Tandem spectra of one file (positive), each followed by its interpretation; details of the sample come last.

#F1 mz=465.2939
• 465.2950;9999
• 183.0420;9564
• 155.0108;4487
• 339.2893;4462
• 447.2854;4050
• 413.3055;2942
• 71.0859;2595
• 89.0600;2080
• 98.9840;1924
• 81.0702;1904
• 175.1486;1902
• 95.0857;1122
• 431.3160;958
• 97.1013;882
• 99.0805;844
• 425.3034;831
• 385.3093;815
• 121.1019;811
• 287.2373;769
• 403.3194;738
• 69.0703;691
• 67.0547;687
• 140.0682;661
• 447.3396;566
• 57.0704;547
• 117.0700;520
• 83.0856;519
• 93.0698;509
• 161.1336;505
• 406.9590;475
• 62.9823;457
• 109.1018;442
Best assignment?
Neutral losses: H2O to 447.2854. Low-mass fragments fit 121.1019 C9H13+, 117.0700 C9H9+, 97.1013 C7H13+, 95.0857 C7H11+, 93.0698 C7H9+, 89.0600 C4H9O2+, 83.0856 C6H11+, 81.0702 C6H9+, 71.0859 C5H11+, 69.0703 C5H9+, 67.0547 C5H7+, 57.0704 C4H9+. Often a marker: 89.0600 (polyethylene glycol unit); isomers are possible. Tentative formulas, best first: C22H43N4NaO3P+ (96% of fragment height). Elutes at 447 s.

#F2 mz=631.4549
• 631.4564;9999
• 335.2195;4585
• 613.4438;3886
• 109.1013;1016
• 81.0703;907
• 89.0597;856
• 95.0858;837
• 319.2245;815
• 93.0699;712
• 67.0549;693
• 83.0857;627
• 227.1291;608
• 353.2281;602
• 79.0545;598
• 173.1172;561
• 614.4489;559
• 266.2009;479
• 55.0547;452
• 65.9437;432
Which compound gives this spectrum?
Neutral losses: H2O to 613.4438. Tentative formulas, best first: C36H64NaO7+ (92% of fragment height). Top candidate: [M+Na]+ of C36H64O7. Under C36H64NaO7+: main product ions: 613.4438 C36H62NaO6+, 335.2195 C18H32NaO4+, 319.2245 C18H32NaO3+, 227.1291 C12H19O4+, 173.1172 C9H17O3+, 109.1013 C8H13+, 95.0858 C7H11+, 93.0699 C7H9+, 83.0857 C6H11+, 81.0703 C6H9+, 79.0545 C6H7+, 67.0549 C5H7+, 55.0547 C4H7+. Elutes at 448 s.

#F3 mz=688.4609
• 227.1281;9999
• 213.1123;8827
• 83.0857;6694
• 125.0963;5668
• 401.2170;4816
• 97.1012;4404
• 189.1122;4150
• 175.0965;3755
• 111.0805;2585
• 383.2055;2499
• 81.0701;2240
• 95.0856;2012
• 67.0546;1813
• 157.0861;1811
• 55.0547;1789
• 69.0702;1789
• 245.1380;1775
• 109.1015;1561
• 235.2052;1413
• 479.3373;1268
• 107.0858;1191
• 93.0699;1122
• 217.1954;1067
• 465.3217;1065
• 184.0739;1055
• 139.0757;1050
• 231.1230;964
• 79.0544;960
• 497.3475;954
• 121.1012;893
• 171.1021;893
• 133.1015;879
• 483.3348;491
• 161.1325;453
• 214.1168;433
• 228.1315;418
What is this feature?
Low-mass fragments fit 171.1021 C9H15O3+, 157.0861 C8H13O3+, 133.1015 C10H13+, 125.0963 C8H13O+, 121.1012 C9H13+, 109.1015 C8H13+, 107.0858 C8H11+, 97.1012 C7H13+, 95.0856 C7H11+, 93.0699 C7H9+, 83.0857 C6H11+, 81.0701 C6H9+, 79.0544 C6H7+, 69.0702 C5H9+, 67.0546 C5H7+, 55.0547 C4H7+. Tentative formulas, best first: C36H66NO11+ (100% of fragment height). Elutes at 449 s.

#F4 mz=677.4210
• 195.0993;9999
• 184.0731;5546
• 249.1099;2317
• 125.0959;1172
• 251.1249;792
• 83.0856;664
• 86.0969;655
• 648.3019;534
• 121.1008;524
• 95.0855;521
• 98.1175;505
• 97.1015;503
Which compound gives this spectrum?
Low-mass fragments fit 121.1008 C9H13+, 97.1015 C7H13+, 95.0855 C7H11+, 86.0969 C5H12N+, 83.0856 C6H11+. Elutes at 449 s.

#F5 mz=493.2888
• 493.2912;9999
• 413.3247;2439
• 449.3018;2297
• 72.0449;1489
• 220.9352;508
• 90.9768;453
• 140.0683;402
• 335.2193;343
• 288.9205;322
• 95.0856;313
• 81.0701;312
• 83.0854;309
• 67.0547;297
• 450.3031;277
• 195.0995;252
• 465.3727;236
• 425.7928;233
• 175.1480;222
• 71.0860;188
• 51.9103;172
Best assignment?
Neutral losses: HPO3 to 413.3247. Low-mass fragments fit 95.0856 C7H11+, 83.0854 C6H11+, 81.0701 C6H9+, 72.0449 C3H6NO+, 71.0860 C5H11+, 67.0547 C5H7+. Elutes at 450 s.

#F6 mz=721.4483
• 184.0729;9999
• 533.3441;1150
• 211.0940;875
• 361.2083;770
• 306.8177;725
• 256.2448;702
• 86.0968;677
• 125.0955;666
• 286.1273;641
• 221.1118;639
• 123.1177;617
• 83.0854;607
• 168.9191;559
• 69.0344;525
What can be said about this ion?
Low-mass fragments fit 123.1177 C9H15+, 86.0968 C5H12N+, 83.0854 C6H11+. Elutes at 450 s.

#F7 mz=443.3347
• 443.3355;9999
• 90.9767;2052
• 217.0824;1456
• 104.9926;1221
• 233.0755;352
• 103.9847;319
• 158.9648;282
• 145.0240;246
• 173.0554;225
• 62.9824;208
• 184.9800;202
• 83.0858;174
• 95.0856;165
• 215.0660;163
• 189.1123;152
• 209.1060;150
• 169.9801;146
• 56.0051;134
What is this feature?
The ion is C23H48NaO6+. This ion alone may not settle the call. Elutes at 451 s.

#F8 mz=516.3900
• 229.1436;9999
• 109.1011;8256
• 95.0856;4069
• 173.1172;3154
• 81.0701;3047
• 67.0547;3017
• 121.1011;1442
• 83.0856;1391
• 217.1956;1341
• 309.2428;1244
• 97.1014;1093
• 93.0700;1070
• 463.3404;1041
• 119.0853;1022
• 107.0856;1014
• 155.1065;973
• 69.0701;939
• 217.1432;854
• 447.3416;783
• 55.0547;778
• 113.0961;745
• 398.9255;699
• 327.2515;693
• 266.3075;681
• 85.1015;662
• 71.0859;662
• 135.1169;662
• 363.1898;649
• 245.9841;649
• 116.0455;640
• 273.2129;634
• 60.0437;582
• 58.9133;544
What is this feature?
Tentative composition C28H54NO7+. Elutes at 451 s.
Annotated peaks: 55.0547 C4H7+; 67.0547 C5H7+; 69.0701 C5H9+; 71.0859 C5H11+; 81.0701 C6H9+; 83.0856 C6H11+; 85.1015 C6H13+; 93.0700 C7H9+; 95.0856 C7H11+; 97.1014 C7H13+; 107.0856 C8H11+; 109.1011 C8H13+; 113.0961 C7H13O+; 119.0853 C9H11+; 121.1011 C9H13+; 135.1169 C10H15+; 155.1065 C9H15O2+; 173.1172 C9H17O3+; 217.1432 C11H21O4+; 217.1956 C16H25+; 229.1436 C12H21O4+; 309.2428 C19H33O3+; 327.2515 C19H35O4+ loss of C9H19NO3; 463.3404 C28H47O5+ loss of 2 H2O + NH3
